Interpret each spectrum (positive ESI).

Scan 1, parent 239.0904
193.0847;999[C11H13O3+] 179.0687;976[C10H11O3+] 175.0730;191 147.0470;137 147.0789;137[C10H11O+] 59.0686;110 177.0888;107 119.0823;106 203.0673;99 105.0693;95[C8H9+] 133.0630;87 103.0528;84[C8H7+] 123.0793;81[C8H11O+] 183.1470;76 57.0695;73[C4H9+] 93.0711;72 165.0528;70 149.0935;69 43.0174;67[C2H3O+] 71.0476;67 195.1431;66 95.0817;65 119.0441;61 91.0520;54 117.0682;51 197.0303;45 45.0341;45[C2H5O+] 167.0852;43
-> Likely formula C12H14O5 ([M+H]+, ion C12H15O5+).
Structure candidates for C12H14O5 [M+H]+, most likely first: 0.40 3-carboxy-4-methyl-5-propylene-2-furanpropanoic acid, CC=Cc1oc(CCC(=O)O)c(C(=O)O)c1C | 0.05 3,4-dimethyl-5-carboxyethyl-2-furanacrylic acid, Cc1c(C=CC(=O)O)oc(CCC(=O)O)c1C | 0.55 none of these

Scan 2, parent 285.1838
239.1771;999[C18H23+] 110.0700;675 183.1165;615[C14H15+] 145.1004;489[C11H13+] 285.1858;440[C19H25O2+ (precursor)] 107.0837;414 131.0845;409[C10H11+] 81.0704;341[C6H9+] 143.0854;338[C11H11+] 211.1448;338 95.0846;307[C7H11+] 191.1042;250 267.1711;221 167.8589;213 162.8752;210 185.1291;207 169.0992;194 93.0701;193[C7H9+] 197.1334;191[C15H17+] 83.0845;186[C6H11+] 217.1184;168 221.0786;162 229.1188;161 177.0871;160 157.1011;151[C12H13+] 183.0784;147 123.1180;142 267.9789;142
-> Best ion formula, uncertain: C19H25O2+.

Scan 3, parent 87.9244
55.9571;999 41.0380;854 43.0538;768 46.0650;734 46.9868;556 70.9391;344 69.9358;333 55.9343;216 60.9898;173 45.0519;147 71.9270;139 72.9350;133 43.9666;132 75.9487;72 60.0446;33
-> Reads as inorganic or metal-containing ion. A better scan would help confirm this.

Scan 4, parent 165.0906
107.0484;999[C7H7O+] 77.0385;173[C6H5+] 79.0543;103[C6H7+] 67.0539;75[C5H7+] 55.0173;29 92.0344;29 95.0484;28 56.9419;25 55.0557;24 91.0551;20
-> [M+H]+ of C10H12O2; best candidate, uncertain: 4-(4-Hydroxyphenyl)butan-2-one, CC(=O)CCc1ccc(O)cc1.
Structure candidates for C10H12O2 [M+H]+, most likely first: 0.66 4-(4-Hydroxyphenyl)butan-2-one, CC(=O)CCc1ccc(O)cc1 | 0.34 none of these

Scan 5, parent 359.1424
178.0312;999[C9H8NOS+] 209.0744;130[C10H13N2OS+] 234.1103;123[C13H16NO3+] 58.0648;94[C3H8N+] 284.0714;64[C16H14NO2S+] 328.0961;35 152.0173;29 183.0942;29 60.0452;24 61.0376;24 86.0583;22 159.0770;22 43.0183;21
-> Likely formula C19H22N2O3S ([M+H]+, ion C19H23N2O3S+).
Structure candidates for C19H22N2O3S [M+H]+, most likely first: 0.50 CNCCN1C(=O)C(O)C(c2ccc(OC)cc2)Sc2ccccc21 | 0.24 Deacetyl-O-demethyldiltiazem, CN(C)CCN1C(=O)C(O)C(c2ccc(O)cc2)Sc2ccccc21 | 0.26 none of these

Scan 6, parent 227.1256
81.0699;999[C6H9+] 121.1011;305[C9H13+] 67.0543;220[C5H7+] 79.0547;189[C6H7+] 55.0179;130[C3H3O+] 131.0856;115[C10H11+] 107.0487;105[C7H7O+] 149.0966;99[C10H13O+] 119.0842;96[C9H11+] 129.0569;85 147.9852;85 111.0440;84[C6H7O2+] 107.0863;78[C8H11+] 117.0699;74[C9H9+] 85.0385;67 81.0335;66[C5H5O+] 43.0187;65[C2H3O+] 93.0684;64 85.0285;58[C4H5O2+] 121.0650;57[C8H9O+] 135.1152;55 71.0863;54[C5H11+] 109.0635;54[C7H9O+] 123.0785;53[C6H12NaO+] 186.8574;51 167.1036;49[C8H16NaO2+] 127.0398;47 86.0964;46
-> Best ion formula, uncertain: C10H20NaO4+. This spectrum alone may not be enough to confirm it.

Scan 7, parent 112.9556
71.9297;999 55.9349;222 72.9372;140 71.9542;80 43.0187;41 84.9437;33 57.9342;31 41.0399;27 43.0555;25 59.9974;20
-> Reads as inorganic or metal-containing ion.

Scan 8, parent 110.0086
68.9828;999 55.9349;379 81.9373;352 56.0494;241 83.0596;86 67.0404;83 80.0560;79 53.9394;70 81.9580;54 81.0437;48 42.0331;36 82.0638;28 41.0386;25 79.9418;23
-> Reads as inorganic or metal-containing ion.

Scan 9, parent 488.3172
488.3161;999[C21H42N7O6+ (precursor)] 175.1179;102[C6H15N4O2+] 312.1116;93 311.1090;82 271.1752;55[C12H23N4O3+] 86.0968;48[C5H12N+] 310.1044;48 201.1219;44[C9H17N2O3+] 173.1260;26 70.0639;22[C4H8N+] 115.0857;20[C5H11N2O+] 294.1002;20 228.1675;18 71.0704;15 312.1564;14 43.0182;13[C2H3O+] 156.1105;13 293.0959;13 288.1990;13 159.0745;11 394.2370;10[C14H32N7O6+] 292.0940;10 470.3114;10 357.7402;9 169.0899;9 183.1483;9[C10H19N2O+] 133.0954;9 251.0864;9
-> Best ion formula, uncertain: C21H42N7O6+. A better scan would help confirm this.

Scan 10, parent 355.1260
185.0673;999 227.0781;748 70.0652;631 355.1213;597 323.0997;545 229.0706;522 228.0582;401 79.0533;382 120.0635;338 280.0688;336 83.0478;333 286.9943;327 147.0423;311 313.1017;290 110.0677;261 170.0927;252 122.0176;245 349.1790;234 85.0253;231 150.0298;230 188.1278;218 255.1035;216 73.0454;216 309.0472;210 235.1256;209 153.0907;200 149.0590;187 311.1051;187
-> Mass differences fit CH4O to 323.0997. Low-mass fragments fit 70.0652 C4H8N+. No confident formula. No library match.

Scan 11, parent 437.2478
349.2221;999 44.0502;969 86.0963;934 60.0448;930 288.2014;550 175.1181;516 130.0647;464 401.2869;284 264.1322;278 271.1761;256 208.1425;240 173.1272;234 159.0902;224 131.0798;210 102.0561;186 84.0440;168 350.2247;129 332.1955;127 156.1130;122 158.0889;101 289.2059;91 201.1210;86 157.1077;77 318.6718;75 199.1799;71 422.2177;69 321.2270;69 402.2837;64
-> Low-mass fragments fit 130.0647 C9H8N+, 86.0963 C5H12N+, 84.0440 C4H6NO+, 60.0448 C2H6NO+, 44.0502 C2H6N+. No confident formula. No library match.

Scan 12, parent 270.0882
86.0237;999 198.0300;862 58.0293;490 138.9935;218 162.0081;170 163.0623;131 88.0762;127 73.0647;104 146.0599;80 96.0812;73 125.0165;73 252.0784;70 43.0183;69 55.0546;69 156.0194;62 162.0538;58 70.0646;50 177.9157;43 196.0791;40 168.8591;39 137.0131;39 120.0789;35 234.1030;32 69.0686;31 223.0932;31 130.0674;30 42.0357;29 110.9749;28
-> Tentative formulas, best first: C12H17NO4P+ (score 0.83, explains 88%). Top candidate: [M+H]+ of C12H16NO4P. If C12H17NO4P+: main product ions: 252.0784 C12H15NO3P+, 198.0300 C8H9NO3P+, 146.0599 C9H8NO+, 96.0812 C6H10N+, 88.0762 C4H10NO+, 73.0647 C4H9O+, 70.0646 C4H8N+, 58.0293 C2H4NO+, 55.0546 C4H7+, 43.0183 C2H3O+. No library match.

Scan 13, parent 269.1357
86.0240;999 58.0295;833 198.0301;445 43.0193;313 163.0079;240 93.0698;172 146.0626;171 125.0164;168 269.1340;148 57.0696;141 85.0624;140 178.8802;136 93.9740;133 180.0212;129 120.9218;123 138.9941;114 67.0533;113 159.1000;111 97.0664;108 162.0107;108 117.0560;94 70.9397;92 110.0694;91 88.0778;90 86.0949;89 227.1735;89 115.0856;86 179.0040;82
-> Low-mass fragments fit 115.0856 C5H11N2O+, 93.0698 C7H9+, 58.0295 C2H4NO+, 57.0696 C4H9+. No confident formula. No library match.

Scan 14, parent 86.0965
41.0396;999[C3H5+] 43.0543;580[C3H7+] 57.0575;435 60.0007;402 56.9348;398 40.9697;355 42.0345;327[C2H4N+] 69.0689;284[C5H9+] 57.9379;272 56.0488;250[C3H6N+] 55.9349;207 70.0640;171[C4H8N+] 44.0494;150[C2H6N+] 41.9753;102 45.9687;32 41.0644;22
-> Likely formula C5H11N ([M+H]+, ion C5H12N+).

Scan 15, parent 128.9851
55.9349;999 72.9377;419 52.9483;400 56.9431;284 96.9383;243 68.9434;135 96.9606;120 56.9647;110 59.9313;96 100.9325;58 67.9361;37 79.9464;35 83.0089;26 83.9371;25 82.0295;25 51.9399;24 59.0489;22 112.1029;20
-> Reads as inorganic or metal-containing ion.

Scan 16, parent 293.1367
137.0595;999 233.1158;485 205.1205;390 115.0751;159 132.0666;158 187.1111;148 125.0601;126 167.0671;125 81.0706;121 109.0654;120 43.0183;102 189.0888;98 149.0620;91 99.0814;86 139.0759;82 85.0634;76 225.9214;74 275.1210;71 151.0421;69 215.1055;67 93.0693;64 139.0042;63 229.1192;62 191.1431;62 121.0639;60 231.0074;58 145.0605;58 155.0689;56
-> Mass differences fit C2H4O2 to 233.1158. Low-mass fragments fit 125.0601 C7H9O2+, 109.0654 C7H9O+, 99.0814 C6H11O+, 93.0693 C7H9+, 81.0706 C6H9+, 43.0183 C2H3O+. No confident formula. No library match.

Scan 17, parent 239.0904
193.0846;999[C11H13O3+] 179.0688;879[C10H11O3+] 165.0562;147 177.0918;127[C11H13O2+] 43.0183;122[C2H3O+] 123.0818;120 221.0764;117 79.0533;116[C6H7+] 119.0859;104[C9H11+] 105.0668;92 147.0809;92[C10H11O+] 120.9956;90 151.1098;90 152.0226;88 133.0609;73 175.0743;70[C11H11O2+] 92.0499;69 109.0758;65 135.0810;64[C9H11O+] 141.0895;61[C8H13O2+] 81.0318;61 91.0523;55 67.0539;54[C5H7+] 147.0420;53 149.0941;48 134.9889;48 93.0327;48[C6H5O+] 139.0729;45
-> Likely formula C12H14O5 ([M+H]+, ion C12H15O5+).
Structure candidates for C12H14O5 [M+H]+, most likely first: 0.40 3-carboxy-4-methyl-5-propylene-2-furanpropanoic acid, CC=Cc1oc(CCC(=O)O)c(C(=O)O)c1C | 0.05 3,4-dimethyl-5-carboxyethyl-2-furanacrylic acid, Cc1c(C=CC(=O)O)oc(CCC(=O)O)c1C | 0.55 none of these

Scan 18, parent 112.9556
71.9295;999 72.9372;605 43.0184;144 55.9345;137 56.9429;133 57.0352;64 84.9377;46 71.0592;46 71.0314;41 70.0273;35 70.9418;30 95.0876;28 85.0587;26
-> Reads as inorganic or metal-containing ion.

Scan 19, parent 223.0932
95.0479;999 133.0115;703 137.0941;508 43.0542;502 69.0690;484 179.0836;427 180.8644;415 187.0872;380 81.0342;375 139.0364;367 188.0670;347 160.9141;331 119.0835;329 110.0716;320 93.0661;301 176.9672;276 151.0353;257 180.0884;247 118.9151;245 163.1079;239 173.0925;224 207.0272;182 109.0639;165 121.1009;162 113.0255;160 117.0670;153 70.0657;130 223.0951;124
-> Mass differences fit HNCO to 180.0884. Low-mass fragments fit 121.1009 C9H13+, 81.0342 C5H5O+, 69.0690 C5H9+, 43.0542 C3H7+. No confident formula. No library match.

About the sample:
Sample origin: Homo sapiens
Acquired on: 6545 Q-TOF LC/MS
Study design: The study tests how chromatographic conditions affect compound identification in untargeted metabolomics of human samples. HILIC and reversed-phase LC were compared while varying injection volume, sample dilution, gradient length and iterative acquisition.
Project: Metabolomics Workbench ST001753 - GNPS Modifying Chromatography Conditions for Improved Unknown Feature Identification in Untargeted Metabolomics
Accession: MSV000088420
